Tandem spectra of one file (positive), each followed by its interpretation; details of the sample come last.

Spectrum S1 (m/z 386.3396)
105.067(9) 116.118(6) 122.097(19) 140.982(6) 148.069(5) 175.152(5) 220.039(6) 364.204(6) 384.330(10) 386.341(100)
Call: Tentative composition C26H44NO+. Retention 11.3 min.

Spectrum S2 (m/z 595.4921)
145.087(30) 279.231(48) [C18H31O2+] 280.225(14) 281.078(18) 541.463(26) [C36H61O3+] 559.470(44) [C36H63O4+] 577.479(100) [C36H65O5+] 578.486(17) 579.470(17) 592.454(16)
Call: Tentative composition C36H67O6+. Retention 11.3 min.

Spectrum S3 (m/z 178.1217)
119.048(5) [C8H7O+] 135.963(8) 150.126(5) [C10H16N+] 178.123(100) [C11H16NO+ (precursor)]
Call: Likely formula C11H15NO ([M+H]+, ion C11H16NO+). Retention 11.4 min.
Ranked candidates for C11H15NO [M+H]+: 0.14 3-methyl-8-methylidene-2-azaspiro[4.5]dec-2-en-4-one, C=C1CCC2(CC1)CN=C(C)C2=O; 0.86 none of these

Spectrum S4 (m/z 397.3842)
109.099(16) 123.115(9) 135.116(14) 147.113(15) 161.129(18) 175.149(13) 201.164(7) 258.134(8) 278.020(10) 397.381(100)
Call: Ion formula C29H49+; adduct and structure open. This scan alone may not settle the call. Retention 11.4 min.

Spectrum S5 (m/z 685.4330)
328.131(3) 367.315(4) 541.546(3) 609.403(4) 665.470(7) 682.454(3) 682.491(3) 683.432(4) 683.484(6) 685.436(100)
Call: Ion formula C42H63NaO4P+; adduct and structure open. Another ion of the same compound would help confirm this. Retention 11.4 min.

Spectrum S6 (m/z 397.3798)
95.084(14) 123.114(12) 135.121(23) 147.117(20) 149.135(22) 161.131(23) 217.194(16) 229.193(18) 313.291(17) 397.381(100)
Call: Tentative composition C29H49+. Retention 11.4 min.

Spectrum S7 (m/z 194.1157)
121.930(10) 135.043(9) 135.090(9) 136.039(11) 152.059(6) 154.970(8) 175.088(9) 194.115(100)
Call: Tentative composition C11H16NO2+. This scan alone may not settle the call. Retention 11.4 min.

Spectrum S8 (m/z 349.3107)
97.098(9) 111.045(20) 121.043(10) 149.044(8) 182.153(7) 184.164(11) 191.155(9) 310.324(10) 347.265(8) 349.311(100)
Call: Tentative composition C23H41O2+. This scan alone may not settle the call. Retention 11.4 min.

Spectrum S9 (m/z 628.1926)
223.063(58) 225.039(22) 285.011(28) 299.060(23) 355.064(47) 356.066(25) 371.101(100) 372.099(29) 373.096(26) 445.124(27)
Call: Reads as siloxane background ion. Retention 11.4 min.

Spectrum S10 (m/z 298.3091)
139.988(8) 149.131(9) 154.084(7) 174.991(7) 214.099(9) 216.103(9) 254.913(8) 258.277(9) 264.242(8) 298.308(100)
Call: Tentative composition C19H40NO+. Retention 11.4 min.

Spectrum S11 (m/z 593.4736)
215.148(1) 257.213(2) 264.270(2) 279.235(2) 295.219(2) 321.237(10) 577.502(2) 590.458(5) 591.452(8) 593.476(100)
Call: Tentative composition C36H65O6+. Another ion of the same compound would help confirm this. Retention 11.5 min.

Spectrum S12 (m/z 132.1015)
78.999(4) 86.097(100) [C5H12N+] 87.099(3) 89.907(2) 111.016(4) 120.026(6) 121.029(5) 132.101(78) [C6H14NO2+ (precursor)]
Call: [M+H]+ of C6H13NO2; a weak lead is Leucine, CC(C)CC(N)C(=O)O or something close to it. Class: Carboxylic acids and derivatives. Retention 11.5 min.
Ranked candidates for C6H13NO2 [M+H]+: 0.63 Leucine, CC(C)CC(N)C(=O)O; 0.06 Isoleucine, CCC(C)C(N)C(=O)O; 0.31 none of these

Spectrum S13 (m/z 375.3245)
105.067(9) 123.043(82) [C7H7O2+] 174.980(12) 201.115(10) 206.933(9) 210.980(10) 293.151(9) 315.166(9) 352.690(14) 375.323(100) [C25H43O2+ (precursor)]
Call: Likely formula C25H42O2 ([M+H]+, ion C25H43O2+). This scan alone may not settle the call. Retention 11.5 min.
Ranked candidates for C25H42O2 [M+H]+: 0.21 2-nonadecylcyclohexa-2,5-diene-1,4-dione, CCCCCCCCCCCCCCCCCCCC1=CC(=O)C=CC1=O; 0.14 2-nonadec-1-enylbenzene-1,3-diol, CCCCCCCCCCCCCCCCCC=Cc1c(O)cccc1O; 0.03 2-(4,8,12-trimethyltridecyl)-3,4-dihydro-2H-chromen-6-ol, CC(C)CCCC(C)CCCC(C)CCCC1CCc2cc(O)ccc2O1; 0.62 none of these

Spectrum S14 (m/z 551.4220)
119.084(73) [C9H11+] 121.100(19) [C9H13+] 135.117(39) [C10H15+] 145.101(39) [C11H13+] 147.119(24) 159.115(25) [C12H15+] 175.149(54) 267.206(21) 549.282(38) 551.421(100) [C40H55O+ (precursor)]
Call: Tentative composition C40H55O+. Retention 11.6 min.

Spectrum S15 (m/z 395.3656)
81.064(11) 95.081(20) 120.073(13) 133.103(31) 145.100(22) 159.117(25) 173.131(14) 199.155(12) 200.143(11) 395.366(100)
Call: Tentative composition C29H47+. Retention 11.6 min.

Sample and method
Organism or sample type: Mus musculus
Mass spectrometer: maXis
Genotype: Iga knockout
Strain: C57Bl/6
Health: no IgA
Method: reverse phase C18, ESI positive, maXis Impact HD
Extract: ethanol-water (9:1)
Antibiotics: none
Time: 2 months
Treatment: normal chow diet
Material: feces
Dataset: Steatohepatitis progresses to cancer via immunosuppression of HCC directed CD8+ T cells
